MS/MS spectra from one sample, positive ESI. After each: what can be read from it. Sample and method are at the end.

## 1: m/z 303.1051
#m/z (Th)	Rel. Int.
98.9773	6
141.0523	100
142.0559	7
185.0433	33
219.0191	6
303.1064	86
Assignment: Ion C11H20NaO8+, likely [M+Na]+ of C11H20O8; structure open. Another ion of the same compound would help confirm this. Elutes at 27 s.
Annotated peaks: 303.1064: C11H20NaO8+ precursor; 141.0523: C5H10NaO3+

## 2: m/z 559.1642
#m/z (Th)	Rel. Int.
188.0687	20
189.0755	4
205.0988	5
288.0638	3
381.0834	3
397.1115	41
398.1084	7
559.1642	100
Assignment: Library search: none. Formula candidates: C18H32N4O14P+ 0.10. Neutral losses: C6H10O5 to 397.1115. Elutes at 53 s.

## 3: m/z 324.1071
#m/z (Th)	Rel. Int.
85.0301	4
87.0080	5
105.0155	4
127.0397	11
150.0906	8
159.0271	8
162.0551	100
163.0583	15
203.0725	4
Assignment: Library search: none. No formula scored well. Neutral losses: C6H10O5 to 162.0551. Fragments with one fitting formula: 127.0397 C6H7O3+. Elutes at 67 s.

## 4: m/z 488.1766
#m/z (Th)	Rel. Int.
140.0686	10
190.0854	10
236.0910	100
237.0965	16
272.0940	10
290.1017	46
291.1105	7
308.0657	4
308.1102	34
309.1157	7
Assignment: Ion C21H30NO12+, likely [M+H]+ of C21H29NO12; structure open. Elutes at 85 s.
Annotated peaks: 290.1017: C15H16NO5+; 236.0910: C12H14NO4+; 190.0854: C11H12NO2+

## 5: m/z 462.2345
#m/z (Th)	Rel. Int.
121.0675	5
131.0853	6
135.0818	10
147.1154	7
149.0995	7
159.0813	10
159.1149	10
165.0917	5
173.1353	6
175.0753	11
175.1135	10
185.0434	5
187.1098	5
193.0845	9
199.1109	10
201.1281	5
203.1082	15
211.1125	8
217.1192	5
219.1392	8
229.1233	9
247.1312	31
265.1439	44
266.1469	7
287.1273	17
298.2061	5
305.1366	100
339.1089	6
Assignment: Ion formula probably C21H36NO10+. Another ion of the same compound would help confirm this. Much of the strong signal is not assigned to this ion. Elutes at 96 s.

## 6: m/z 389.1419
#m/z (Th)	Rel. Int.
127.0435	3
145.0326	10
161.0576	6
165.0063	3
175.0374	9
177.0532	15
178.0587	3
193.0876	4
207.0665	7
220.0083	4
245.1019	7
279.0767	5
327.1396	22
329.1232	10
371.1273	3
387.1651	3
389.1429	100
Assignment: Ion formula C15H26NaO10+; adduct and structure open. This scan alone may not settle the call. Elutes at 162 s.

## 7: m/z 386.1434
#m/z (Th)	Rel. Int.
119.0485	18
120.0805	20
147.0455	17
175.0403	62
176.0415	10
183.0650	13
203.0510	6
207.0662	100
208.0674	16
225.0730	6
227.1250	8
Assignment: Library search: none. No formula scored well. Neutral losses: C8H13NO5 to 183.0650. Fragments with one fitting formula: 120.0805 C8H10N+. Commonly read as 120.0805 (phenylalanine immonium), though other structures fit. Elutes at 172 s.

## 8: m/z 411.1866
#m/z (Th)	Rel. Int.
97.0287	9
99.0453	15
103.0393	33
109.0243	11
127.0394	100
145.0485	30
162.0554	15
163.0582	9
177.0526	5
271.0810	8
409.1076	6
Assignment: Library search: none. No formula scored well. Fragments with one fitting formula: 127.0394 C6H7O3+, 103.0393 C4H7O3+, 97.0287 C5H5O2+. Elutes at 175 s.

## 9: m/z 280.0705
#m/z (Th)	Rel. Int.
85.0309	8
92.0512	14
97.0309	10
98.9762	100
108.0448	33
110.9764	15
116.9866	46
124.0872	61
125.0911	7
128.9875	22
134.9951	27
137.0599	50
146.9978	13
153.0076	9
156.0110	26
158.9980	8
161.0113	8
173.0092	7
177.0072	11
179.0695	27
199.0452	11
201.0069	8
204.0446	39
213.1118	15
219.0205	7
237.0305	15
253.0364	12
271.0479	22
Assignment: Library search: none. No formula scored well. Fragments with one fitting formula: 124.0872 C6H10N3+, 108.0448 C6H6NO+. Elutes at 180 s.

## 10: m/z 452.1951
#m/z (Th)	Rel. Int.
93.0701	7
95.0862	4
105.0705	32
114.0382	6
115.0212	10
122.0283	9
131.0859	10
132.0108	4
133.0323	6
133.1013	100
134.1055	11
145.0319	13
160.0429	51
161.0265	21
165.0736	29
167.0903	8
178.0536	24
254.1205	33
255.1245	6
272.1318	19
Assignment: Ion formula probably C19H34NO9S+. Elutes at 184 s.
Annotated peaks: 272.1318: C13H22NO3S+; 254.1205: C13H20NO2S+; 178.0536: C6H12NO3S+; 165.0736: C10H13S+; 161.0265: C6H9O3S+; 160.0429: C6H10NO2S+; 145.0319: C6H9O2S+; 133.1013: C10H13+; 133.0323: C5H9O2S+; 132.0108: C4H6NO2S+; 131.0859: C10H11+; 115.0212: C5H7OS+; 114.0382: C5H8NS+; 105.0705: C8H9+; 95.0862: C7H11+; 93.0701: C7H9+

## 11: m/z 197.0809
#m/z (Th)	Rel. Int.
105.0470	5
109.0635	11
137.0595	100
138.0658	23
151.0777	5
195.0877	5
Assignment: Ion C10H13O4+, likely [M+H]+ of C10H12O4; structure open. This scan alone may not settle the call. Elutes at 186 s.
Annotated peaks: 137.0595: C8H9O2+ (C2H4O2 lost)
Possible structures for C10H12O4 [M+H]+ (probability): 0.27 2,3-dihydroxypropyl benzoate, O=C(OCC(O)CO)c1ccccc1; 0.04 1,3-dihydroxypropan-2-yl benzoate, O=C(OC(CO)CO)c1ccccc1; 0.69 something else

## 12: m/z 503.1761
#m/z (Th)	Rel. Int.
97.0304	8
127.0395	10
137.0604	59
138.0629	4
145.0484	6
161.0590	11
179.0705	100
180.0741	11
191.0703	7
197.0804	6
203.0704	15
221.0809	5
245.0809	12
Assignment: Ion formula probably C22H31O13+. Elutes at 189 s.
Annotated peaks: 245.0809: C14H13O4+; 221.0809: C12H13O4+; 203.0704: C12H11O3+; 197.0804: C10H13O4+; 191.0703: C11H11O3+; 179.0705: C10H11O3+; 161.0590: C10H9O2+; 137.0604: C8H9O2+; 127.0395: C6H7O3+

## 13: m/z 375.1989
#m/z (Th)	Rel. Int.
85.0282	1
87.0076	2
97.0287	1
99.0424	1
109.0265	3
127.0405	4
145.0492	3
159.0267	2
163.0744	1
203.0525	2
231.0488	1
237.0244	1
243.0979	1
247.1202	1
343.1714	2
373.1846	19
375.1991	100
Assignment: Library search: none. Formula candidates: C16H32NaO8+ 0.40. Fragments with one fitting formula: 97.0287 C5H5O2+, 87.0076 C3H3O3+, 85.0282 C4H5O2+. Elutes at 193 s.

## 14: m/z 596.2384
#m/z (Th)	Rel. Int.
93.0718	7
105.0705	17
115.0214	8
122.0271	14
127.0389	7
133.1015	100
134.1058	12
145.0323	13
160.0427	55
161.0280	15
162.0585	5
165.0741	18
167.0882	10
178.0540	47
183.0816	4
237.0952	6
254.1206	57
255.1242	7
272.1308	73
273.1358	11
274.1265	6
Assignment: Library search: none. No formula scored well. Fragments with one fitting formula: 133.1015 C10H13+, 127.0389 C6H7O3+, 105.0705 C8H9+. Elutes at 204 s.

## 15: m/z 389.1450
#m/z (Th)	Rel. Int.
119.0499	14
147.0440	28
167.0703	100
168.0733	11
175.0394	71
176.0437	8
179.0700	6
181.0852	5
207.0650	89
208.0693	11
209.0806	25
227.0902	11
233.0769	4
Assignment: Ion C17H25O10+, likely [M+H]+ of C17H24O10; structure open. Elutes at 205 s.
Annotated peaks: 209.0806: C11H13O4+; 207.0650: C11H11O4+; 181.0852: C10H13O3+; 179.0700: C10H11O3+; 175.0394: C10H7O3+; 167.0703: C9H11O3+; 147.0440: C9H7O2+; 119.0499: C8H7O+
Possible structures for C17H24O10 [M+H]+ (probability): 0.29 COc1cc(C=CC(=O)OCC(O)C(O)C(O)C(O)CO)cc(OC)c1O; 0.71 something else

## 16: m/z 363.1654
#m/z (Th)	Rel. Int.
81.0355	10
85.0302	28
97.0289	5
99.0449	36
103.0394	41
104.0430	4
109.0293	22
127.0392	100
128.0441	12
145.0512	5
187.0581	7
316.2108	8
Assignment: Ion formula C16H27O9+; adduct and structure open. This scan alone may not settle the call. Elutes at 208 s.
Annotated peaks: 127.0392: C6H7O3+; 109.0293: C6H5O2+; 103.0394: C4H7O3+; 99.0449: C5H7O2+; 97.0289: C5H5O2+

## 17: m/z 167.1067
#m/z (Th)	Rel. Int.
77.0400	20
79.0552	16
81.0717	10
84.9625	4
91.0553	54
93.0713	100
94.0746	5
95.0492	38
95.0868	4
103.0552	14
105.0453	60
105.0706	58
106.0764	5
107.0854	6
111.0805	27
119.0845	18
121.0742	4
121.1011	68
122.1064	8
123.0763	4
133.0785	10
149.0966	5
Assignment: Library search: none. No formula scored well. Neutral losses: CH2O2 to 121.1011. Fragments with one fitting formula: 121.1011 C9H13+, 111.0805 C7H11O+, 107.0854 C8H11+, 95.0492 C6H7O+. Elutes at 209 s.

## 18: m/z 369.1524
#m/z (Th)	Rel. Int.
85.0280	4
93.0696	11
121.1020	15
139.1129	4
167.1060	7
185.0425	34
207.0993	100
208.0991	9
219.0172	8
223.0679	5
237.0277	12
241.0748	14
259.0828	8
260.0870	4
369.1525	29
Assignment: [M+Na]+ of C16H26O8; a weak lead is CC(=CCO)CCC=C(C)C(=O)OC1OC(CO)C(O)C(O)C1O or something close to it. Elutes at 209 s.
Annotated peaks: 369.1525: C16H26NaO8+ precursor; 207.0993: C10H16NaO3+; 185.0425: C6H10NaO5+; 167.1060: C10H15O2+; 121.1020: C9H13+; 93.0696: C7H9+; 85.0280: C4H5O2+

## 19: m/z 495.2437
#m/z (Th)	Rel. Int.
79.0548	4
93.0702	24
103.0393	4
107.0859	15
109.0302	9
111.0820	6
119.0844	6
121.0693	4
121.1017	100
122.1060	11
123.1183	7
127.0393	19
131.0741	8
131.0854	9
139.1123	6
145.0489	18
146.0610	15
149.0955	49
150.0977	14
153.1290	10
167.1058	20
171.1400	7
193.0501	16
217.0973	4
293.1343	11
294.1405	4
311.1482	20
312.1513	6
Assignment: Ion formula probably C22H39O12+. Elutes at 219 s.
Annotated peaks: 193.0501: C10H9O4+; 167.1058: C10H15O2+; 149.0955: C10H13O+; 145.0489: C6H9O4+; 139.1123: C9H15O+; 131.0854: C10H11+; 127.0393: C6H7O3+; 121.1017: C9H13+; 107.0859: C8H11+; 103.0393: C4H7O3+; 93.0702: C7H9+; 79.0548: C6H7+

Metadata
Source given for the study: food metagenome
MS platform: maXis
Study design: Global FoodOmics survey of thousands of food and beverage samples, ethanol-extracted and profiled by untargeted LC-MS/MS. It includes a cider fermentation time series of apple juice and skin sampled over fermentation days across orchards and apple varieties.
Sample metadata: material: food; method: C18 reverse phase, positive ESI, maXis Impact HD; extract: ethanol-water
Project: GFOP - Food - Plate1-26;28
